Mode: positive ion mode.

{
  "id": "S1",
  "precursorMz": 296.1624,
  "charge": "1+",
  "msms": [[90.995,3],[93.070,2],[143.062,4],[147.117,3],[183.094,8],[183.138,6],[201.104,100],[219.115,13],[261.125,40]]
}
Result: C13H27ClNO4+; most likely C13H23ClO4 as [M+NH4]+. No structure assigned. This ion alone may not settle the call. It comes off at 464 s.
Peak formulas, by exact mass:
  261.125 C13H22ClO3+ (H2O + NH3 lost)
  219.115 C11H20ClO2+ (C2H7NO2 lost)
  201.104 C11H18ClO+ (C2H9NO3 lost)
  183.138 C11H19O2+
  183.094 C11H16Cl+

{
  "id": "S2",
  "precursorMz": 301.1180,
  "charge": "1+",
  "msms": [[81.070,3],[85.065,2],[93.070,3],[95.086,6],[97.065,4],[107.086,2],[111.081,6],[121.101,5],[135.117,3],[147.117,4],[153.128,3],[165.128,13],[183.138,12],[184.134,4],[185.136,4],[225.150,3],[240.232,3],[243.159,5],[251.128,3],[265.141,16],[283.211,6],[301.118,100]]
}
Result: C13H23ClNaO4+; most likely C13H23ClO4 as [M+Na]+. No structure assigned. A better scan would help confirm this. It comes off at 454 s.
Peak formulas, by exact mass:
  301.118 C13H23ClNaO4+ (precursor)
  265.141 C13H22NaO4+ (HCl lost)
  243.159 C13H23O4+ (ClNa lost)
  183.138 C11H19O2+
  165.128 C11H17O+
  153.128 C10H17O+
  147.117 C11H15+
  135.117 C10H15+
  111.081 C7H11O+
  107.086 C8H11+
  97.065 C6H9O+
  95.086 C7H11+
  93.070 C7H9+
  85.065 C5H9O+
  81.070 C6H9+

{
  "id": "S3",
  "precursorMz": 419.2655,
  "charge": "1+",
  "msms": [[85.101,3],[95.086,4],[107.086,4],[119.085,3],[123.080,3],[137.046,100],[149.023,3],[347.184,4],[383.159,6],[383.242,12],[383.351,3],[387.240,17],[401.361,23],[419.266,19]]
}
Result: C22H35N4O4+; most likely C22H34N4O4 as [M+H]+. No structure assigned. It comes off at 525 s.
Peak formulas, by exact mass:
  419.266 C22H35N4O4+ (precursor)
  387.240 C21H31N4O3+ (CH4O lost)
  137.046 C5H5N4O+

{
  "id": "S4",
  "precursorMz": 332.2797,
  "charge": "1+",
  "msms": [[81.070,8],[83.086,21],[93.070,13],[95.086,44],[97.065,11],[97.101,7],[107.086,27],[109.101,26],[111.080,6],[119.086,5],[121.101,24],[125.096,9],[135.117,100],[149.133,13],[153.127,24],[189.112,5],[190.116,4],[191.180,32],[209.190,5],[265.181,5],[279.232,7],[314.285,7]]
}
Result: C18H38NO4+; most likely C18H34O4 as [M+NH4]+. No structure assigned. It comes off at 541 s.
Chance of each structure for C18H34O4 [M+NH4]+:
  CC(C)CC(C)(C#CC(C)(CC(C)C)OCCO)OCCO (29%)
  none of these (71%)
Peak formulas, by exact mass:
  279.232 C18H31O2+ (2 H2O + NH3 lost)
  189.112 C9H17O4+
  153.127 C10H17O+
  149.133 C11H17+
  135.117 C10H15+
  125.096 C8H13O+
  119.086 C9H11+
  111.080 C7H11O+
  109.101 C8H13+
  107.086 C8H11+
  97.101 C7H13+
  97.065 C6H9O+
  95.086 C7H11+
  93.070 C7H9+
  83.086 C6H11+
  81.070 C6H9+

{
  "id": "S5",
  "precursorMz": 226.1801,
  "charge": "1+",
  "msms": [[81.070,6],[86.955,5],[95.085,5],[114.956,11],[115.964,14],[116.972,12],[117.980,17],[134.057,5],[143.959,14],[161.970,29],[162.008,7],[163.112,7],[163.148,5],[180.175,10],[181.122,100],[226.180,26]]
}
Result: The ion is C13H24NO2+. A better scan would help confirm this. It comes off at 459 s.
Peak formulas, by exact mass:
  226.180 C13H24NO2+ (precursor)
  181.122 C11H17O2+ (C2H7N lost)
  180.175 C12H22N+ (CH2O2 lost)
  163.148 C12H19+ (CH5NO2 lost)
  163.112 C11H15O+ (C2H9NO lost)
  95.085 C7H11+
  81.070 C6H9+

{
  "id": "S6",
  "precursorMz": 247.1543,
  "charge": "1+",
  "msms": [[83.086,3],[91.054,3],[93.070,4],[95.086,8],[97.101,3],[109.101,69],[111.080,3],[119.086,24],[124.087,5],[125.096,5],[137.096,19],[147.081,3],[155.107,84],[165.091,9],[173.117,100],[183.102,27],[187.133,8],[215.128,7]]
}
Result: [M+H]+ of C12H22O5; a weak lead is dimethyl 2-hydroxydecanedioate, COC(=O)CCCCCCCC(O)C(=O)OC or something close to it. It comes off at 446 s.
Chance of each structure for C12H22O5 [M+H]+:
  dimethyl 2-hydroxydecanedioate, COC(=O)CCCCCCCC(O)C(=O)OC (35%)
  none of these (65%)
Peak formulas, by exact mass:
  215.128 C11H19O4+ (CH4O lost)
  187.133 C10H19O3+ (C2H4O2 lost)
  183.102 C10H15O3+ (C2H8O2 lost)
  173.117 C9H17O3+ (C3H6O2 lost)
  165.091 C10H13O2+ (C2H10O3 lost)
  155.107 C9H15O2+ (C3H8O3 lost)
  137.096 C9H13O+
  125.096 C8H13O+
  119.086 C9H11+
  109.101 C8H13+
  95.086 C7H11+

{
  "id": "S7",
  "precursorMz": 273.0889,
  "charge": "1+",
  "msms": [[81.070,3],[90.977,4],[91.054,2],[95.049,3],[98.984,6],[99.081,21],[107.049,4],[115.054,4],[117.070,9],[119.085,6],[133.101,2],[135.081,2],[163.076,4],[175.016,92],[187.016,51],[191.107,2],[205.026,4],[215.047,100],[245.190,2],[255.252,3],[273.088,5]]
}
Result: Tentative composition C12H18O5P+. It comes off at 442 s.
Peak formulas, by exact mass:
  273.088 C12H18O5P+ (precursor)
  215.047 C9H12O4P+ (C3H6O lost)
  205.026 C7H10O5P+ (C5H8 lost)
  187.016 C7H8O4P+ (C5H10O lost)
  175.016 C6H8O4P+ (C6H10O lost)
  119.085 C9H11+
  117.070 C9H9+
  115.054 C9H7+
  99.081 C6H11O+
  98.984 H4O4P+

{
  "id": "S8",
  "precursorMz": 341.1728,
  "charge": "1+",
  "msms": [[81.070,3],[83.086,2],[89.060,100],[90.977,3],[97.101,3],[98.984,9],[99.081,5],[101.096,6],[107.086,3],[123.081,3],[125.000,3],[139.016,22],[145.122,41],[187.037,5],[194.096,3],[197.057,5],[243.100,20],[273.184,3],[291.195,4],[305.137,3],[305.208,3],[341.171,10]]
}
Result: Tentative composition C14H30O7P+. It comes off at 450 s.
Peak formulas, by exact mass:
  341.171 C14H30O7P+ (precursor)
  243.100 C8H20O6P+ (C6H10O lost)
  197.057 C6H14O5P+
  187.037 C4H12O6P+
  145.122 C8H17O2+
  139.016 C3H8O4P+
  101.096 C6H13O+
  99.081 C6H11O+
  98.984 H4O4P+
  89.060 C4H9O2+

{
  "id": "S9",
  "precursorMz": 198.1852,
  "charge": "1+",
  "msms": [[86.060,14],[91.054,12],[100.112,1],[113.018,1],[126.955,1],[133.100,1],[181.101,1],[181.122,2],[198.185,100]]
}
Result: Tentatively the lipid FA 11:1 amide of methylamine (C12H23NO, [M+H]+). It comes off at 543 s.
Peak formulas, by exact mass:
  198.185 C12H24NO+ (precursor)
  100.112 C6H14N+ (C6H10O lost)
  91.054 C7H7+
  86.060 C4H8NO+

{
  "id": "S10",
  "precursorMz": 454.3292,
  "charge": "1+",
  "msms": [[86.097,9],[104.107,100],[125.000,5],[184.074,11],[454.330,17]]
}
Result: Probably LPC O-14:0, C22H48NO6P, as [M+H]+. It comes off at 542 s.
Peak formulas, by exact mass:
  454.330 C22H49NO6P+ (precursor)
  184.074 C5H15NO4P+
  125.000 C2H6O4P+
  104.107 C5H14NO+
  86.097 C5H12N+

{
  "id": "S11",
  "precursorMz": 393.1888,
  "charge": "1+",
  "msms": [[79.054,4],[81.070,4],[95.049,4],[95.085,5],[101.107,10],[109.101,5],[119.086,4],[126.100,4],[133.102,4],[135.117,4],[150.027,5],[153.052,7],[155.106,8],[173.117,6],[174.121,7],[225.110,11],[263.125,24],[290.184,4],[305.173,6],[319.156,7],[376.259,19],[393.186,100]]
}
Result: Small ions: 173.117 C9H17O3+, 135.117 C10H15+, 133.102 C10H13+, 119.086 C9H11+, 109.101 C8H13+, 101.107 C5H13N2+, 95.085 C7H11+, 95.049 C6H7O+, 81.070 C6H9+, 79.054 C6H7+. It comes off at 538 s.

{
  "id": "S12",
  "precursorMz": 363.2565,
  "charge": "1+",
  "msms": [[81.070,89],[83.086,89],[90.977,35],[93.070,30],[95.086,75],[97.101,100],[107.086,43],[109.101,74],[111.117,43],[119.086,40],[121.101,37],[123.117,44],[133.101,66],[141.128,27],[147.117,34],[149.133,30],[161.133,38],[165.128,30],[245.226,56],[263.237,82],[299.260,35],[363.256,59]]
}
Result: Ranked ion formulas (unconfirmed): C19H39O4S+, score 0.67; C22H36ClN2+, score 0.10. If right, neutral C19H38O4S, [M+H]+. If C19H39O4S+: assigned ions: 263.237 C18H31O+, 245.226 C18H29+, 165.128 C11H17O+, 161.133 C12H17+, 149.133 C11H17+, 147.117 C11H15+, 141.128 C9H17O+, 133.101 C10H13+, 123.117 C9H15+, 119.086 C9H11+, 111.117 C8H15+, 109.101 C8H13+, 107.086 C8H11+, 97.101 C7H13+, 95.086 C7H11+, 93.070 C7H9+, 83.086 C6H11+, 81.070 C6H9+. It comes off at 544 s.

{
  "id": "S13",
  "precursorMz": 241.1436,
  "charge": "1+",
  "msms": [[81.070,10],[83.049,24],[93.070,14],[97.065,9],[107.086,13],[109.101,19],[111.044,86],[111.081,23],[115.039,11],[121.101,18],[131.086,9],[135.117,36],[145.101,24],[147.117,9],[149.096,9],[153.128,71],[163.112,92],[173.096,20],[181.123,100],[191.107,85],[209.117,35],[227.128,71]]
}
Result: C13H21O4+; most likely C13H20O4 as [M+H]+. No structure assigned. It comes off at 518 s.
Chance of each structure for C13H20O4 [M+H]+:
  methyl 7-(3-hydroxy-5-oxocyclopenten-1-yl)heptanoate, COC(=O)CCCCCCC1=CC(O)CC1=O (9%)
  methyl 7-(2,5-dioxocyclopentyl)heptanoate, COC(=O)CCCCCCC1C(=O)CCC1=O (9%)
  methyl 7-(2-methyl-5-oxo-2H-furan-4-yl)heptanoate, COC(=O)CCCCCCC1=CC(C)OC1=O (4%)
  methyl 7-(4-hydroxy-5-oxocyclopenten-1-yl)heptanoate, COC(=O)CCCCCCC1=CCC(O)C1=O (4%)
  none of these (74%)
Peak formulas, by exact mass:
  227.128 C12H19O4+ (CH2 lost)
  209.117 C12H17O3+ (CH4O lost)
  191.107 C12H15O2+ (CH6O2 lost)
  181.123 C11H17O2+ (C2H4O2 lost)
  173.096 C12H13O+ (CH8O3 lost)
  163.112 C11H15O+ (C2H6O3 lost)
  153.128 C10H17O+ (C3H4O3 lost)
  149.096 C10H13O+ (C3H8O3 lost)
  147.117 C11H15+ (C2H6O4 lost)
  145.101 C11H13+ (C2H8O4 lost)
  135.117 C10H15+
  131.086 C10H11+
  115.039 C5H7O3+
  111.081 C7H11O+
  111.044 C6H7O2+
  109.101 C8H13+
  107.086 C8H11+
  97.065 C6H9O+
  93.070 C7H9+
  83.049 C5H7O+
  81.070 C6H9+

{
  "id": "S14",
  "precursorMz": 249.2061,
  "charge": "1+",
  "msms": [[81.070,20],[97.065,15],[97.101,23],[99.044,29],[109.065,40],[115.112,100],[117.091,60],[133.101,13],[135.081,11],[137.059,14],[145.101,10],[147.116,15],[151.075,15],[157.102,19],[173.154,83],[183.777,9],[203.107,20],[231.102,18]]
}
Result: C13H29O4+; most likely C13H28O4 as [M+H]+. No structure assigned. It comes off at 463 s.
Chance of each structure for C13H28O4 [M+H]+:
  Tri(propylene glycol) butyl ether, CCCCOCC(C)OCC(C)OCC(C)O (21%)
  1-[1-(2-butoxypropoxy)propan-2-yloxy]propan-2-ol, CCCCOC(C)COCC(C)OCC(C)O (8%)
  1-[3-[3-(2-methylpropoxy)propoxy]propoxy]propan-1-ol, CCC(O)OCCCOCCCOCC(C)C (7%)
  Tripropylene glycol butyl ether, CCCCOC(CC)OC(C)COC(O)CC (7%)
  2-[2-(2-butoxypropoxy)propoxy]propan-1-ol, CCCCOC(C)COC(C)COC(C)CO (4%)
  none of these (53%)
Peak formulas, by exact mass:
  173.154 C10H21O2+ (C3H8O2 lost)
  133.101 C10H13+
  117.091 C6H13O2+
  115.112 C7H15O+
  109.065 C7H9O+
  99.044 C5H7O2+
  97.101 C7H13+
  97.065 C6H9O+
  81.070 C6H9+

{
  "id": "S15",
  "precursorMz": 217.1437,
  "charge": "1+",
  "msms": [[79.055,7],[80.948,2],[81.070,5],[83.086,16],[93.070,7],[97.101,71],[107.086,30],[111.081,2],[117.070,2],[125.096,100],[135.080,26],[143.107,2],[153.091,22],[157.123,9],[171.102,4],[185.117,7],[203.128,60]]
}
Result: [M+H]+ of C11H20O4, probably Dimethyl azelate, COC(=O)CCCCCCCC(=O)OC. It comes off at 524 s.
Chance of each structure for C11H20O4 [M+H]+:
  Dimethyl azelate, COC(=O)CCCCCCCC(=O)OC (71%)
  10-Methoxy-10-oxodecanoic acid, COC(=O)CCCCCCCCC(=O)O (4%)
  none of these (25%)
Peak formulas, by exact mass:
  203.128 C10H19O4+ (CH2 lost)
  185.117 C10H17O3+ (CH4O lost)
  171.102 C9H15O3+ (C2H6O lost)
  157.123 C9H17O2+ (C2H4O2 lost)
  153.091 C9H13O2+ (C2H8O2 lost)
  135.080 C9H11O+ (C2H10O3 lost)
  125.096 C8H13O+ (C3H8O3 lost)
  107.086 C8H11+
  97.101 C7H13+
  93.070 C7H9+
  83.086 C6H11+
  81.070 C6H9+
  79.055 C6H7+

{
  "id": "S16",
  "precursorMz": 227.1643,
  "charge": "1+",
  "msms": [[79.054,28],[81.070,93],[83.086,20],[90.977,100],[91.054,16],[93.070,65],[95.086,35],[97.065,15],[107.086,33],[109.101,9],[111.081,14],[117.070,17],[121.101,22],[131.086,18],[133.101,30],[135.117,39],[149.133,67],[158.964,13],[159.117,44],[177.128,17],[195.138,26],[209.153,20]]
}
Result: The ion is C13H23O3+. It comes off at 506 s.
Peak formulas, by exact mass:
  209.153 C13H21O2+ (H2O lost)
  195.138 C12H19O2+ (CH4O lost)
  177.128 C12H17O+ (CH6O2 lost)
  159.117 C12H15+ (CH8O3 lost)
  149.133 C11H17+ (C2H6O3 lost)
  135.117 C10H15+ (C3H8O3 lost)
  133.101 C10H13+ (C3H10O3 lost)
  131.086 C10H11+ (C3H12O3 lost)
  117.070 C9H9+
  111.081 C7H11O+
  109.101 C8H13+
  107.086 C8H11+
  97.065 C6H9O+
  95.086 C7H11+
  93.070 C7H9+
  91.054 C7H7+
  83.086 C6H11+
  81.070 C6H9+
  79.054 C6H7+

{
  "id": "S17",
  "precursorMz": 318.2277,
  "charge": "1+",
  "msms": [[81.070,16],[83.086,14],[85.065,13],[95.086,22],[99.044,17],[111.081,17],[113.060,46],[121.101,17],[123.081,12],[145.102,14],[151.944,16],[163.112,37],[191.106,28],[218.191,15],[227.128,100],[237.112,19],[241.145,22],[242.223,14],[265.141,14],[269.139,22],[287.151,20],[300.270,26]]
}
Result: The ion is C16H32NO5+. A better scan would help confirm this. It comes off at 518 s.

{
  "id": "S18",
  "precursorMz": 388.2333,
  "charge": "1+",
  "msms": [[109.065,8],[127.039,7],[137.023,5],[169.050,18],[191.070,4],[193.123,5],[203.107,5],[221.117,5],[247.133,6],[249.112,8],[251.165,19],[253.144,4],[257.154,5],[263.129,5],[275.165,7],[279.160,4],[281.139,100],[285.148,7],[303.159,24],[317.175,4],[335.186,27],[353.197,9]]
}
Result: C19H34NO7+; most likely C19H30O7 as [M+NH4]+. No structure assigned. Some main peaks are unassigned, so the spectrum may be mixed. It comes off at 482 s.

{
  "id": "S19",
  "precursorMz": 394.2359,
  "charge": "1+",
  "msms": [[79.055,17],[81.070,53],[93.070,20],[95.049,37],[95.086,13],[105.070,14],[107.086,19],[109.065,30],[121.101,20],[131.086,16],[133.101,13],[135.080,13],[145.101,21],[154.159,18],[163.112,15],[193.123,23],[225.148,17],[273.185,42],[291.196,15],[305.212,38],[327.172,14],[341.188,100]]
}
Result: Tentative composition C19H37ClNO5+. It comes off at 525 s.
Peak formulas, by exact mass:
  341.188 C19H30ClO3+ (2 H2O + NH3 lost)
  327.172 C18H28ClO3+ (CH9NO2 lost)
  193.123 C12H17O2+
  163.112 C11H15O+
  154.159 C10H20N+
  145.101 C11H13+
  135.080 C9H11O+
  133.101 C10H13+
  131.086 C10H11+
  109.065 C7H9O+
  107.086 C8H11+
  105.070 C8H9+
  95.086 C7H11+
  95.049 C6H7O+
  93.070 C7H9+
  81.070 C6H9+
  79.055 C6H7+

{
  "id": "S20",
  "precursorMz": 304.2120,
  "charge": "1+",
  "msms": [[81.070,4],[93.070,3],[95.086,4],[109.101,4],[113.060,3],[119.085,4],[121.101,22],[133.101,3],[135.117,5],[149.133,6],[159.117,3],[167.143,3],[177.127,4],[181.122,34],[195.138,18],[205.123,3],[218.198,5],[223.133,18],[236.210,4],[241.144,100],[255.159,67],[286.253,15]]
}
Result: C15H30NO5+; most likely C15H26O5 as [M+NH4]+. No structure assigned. It comes off at 538 s.
Peak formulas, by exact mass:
  255.159 C14H23O4+ (CH7NO lost)
  241.144 C13H21O4+ (C2H9NO lost)
  223.133 C13H19O3+ (C2H11NO2 lost)
  195.138 C12H19O2+
  149.133 C11H17+
  135.117 C10H15+
  119.085 C9H11+

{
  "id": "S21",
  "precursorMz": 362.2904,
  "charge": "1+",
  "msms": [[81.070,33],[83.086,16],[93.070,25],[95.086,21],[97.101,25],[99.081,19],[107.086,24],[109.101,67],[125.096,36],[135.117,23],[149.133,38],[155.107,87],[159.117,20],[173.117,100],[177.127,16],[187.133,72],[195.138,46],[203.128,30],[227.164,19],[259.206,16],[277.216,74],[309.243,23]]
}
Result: C19H40NO5+; most likely C19H36O5 as [M+NH4]+. No structure assigned. It comes off at 503 s.
Peak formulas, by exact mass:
  309.243 C19H33O3+ (2 H2O + NH3 lost)
  277.216 C18H29O2+ (CH11NO3 lost)
  259.206 C18H27O+
  203.128 C10H19O4+
  195.138 C12H19O2+
  187.133 C10H19O3+
  177.127 C12H17O+
  173.117 C9H17O3+
  159.117 C12H15+
  155.107 C9H15O2+
  149.133 C11H17+
  135.117 C10H15+
  125.096 C8H13O+
  109.101 C8H13+
  107.086 C8H11+
  99.081 C6H11O+
  97.101 C7H13+
  95.086 C7H11+
  93.070 C7H9+
  83.086 C6H11+
  81.070 C6H9+

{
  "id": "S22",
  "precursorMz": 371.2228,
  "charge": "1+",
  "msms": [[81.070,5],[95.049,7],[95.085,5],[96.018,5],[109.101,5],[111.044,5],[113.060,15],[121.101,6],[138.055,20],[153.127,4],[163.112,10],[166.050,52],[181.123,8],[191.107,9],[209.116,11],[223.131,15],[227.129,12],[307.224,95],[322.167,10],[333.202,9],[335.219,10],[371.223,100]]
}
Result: Small ions: 163.112 C11H15O+, 138.055 C7H8NO2+, 113.060 C6H9O2+, 111.044 C6H7O2+, 109.101 C8H13+, 95.085 C7H11+, 95.049 C6H7O+, 81.070 C6H9+. It comes off at 544 s.

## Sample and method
Source given for the study: environmental samples
Extract: PPL solid-phase extraction
Material: algae extract
Method: laboratory 1
Title: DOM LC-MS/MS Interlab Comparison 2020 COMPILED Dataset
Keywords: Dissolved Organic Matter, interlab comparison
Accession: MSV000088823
